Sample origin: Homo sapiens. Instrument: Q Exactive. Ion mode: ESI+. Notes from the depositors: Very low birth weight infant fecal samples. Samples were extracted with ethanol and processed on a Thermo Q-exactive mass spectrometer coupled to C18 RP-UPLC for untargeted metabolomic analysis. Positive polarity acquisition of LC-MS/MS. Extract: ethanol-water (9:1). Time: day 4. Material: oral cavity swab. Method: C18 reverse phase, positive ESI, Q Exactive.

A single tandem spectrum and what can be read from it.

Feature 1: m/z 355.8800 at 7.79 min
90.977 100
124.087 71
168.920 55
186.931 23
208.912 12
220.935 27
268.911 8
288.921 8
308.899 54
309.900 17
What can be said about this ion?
Likely inorganic or metal-containing ion.
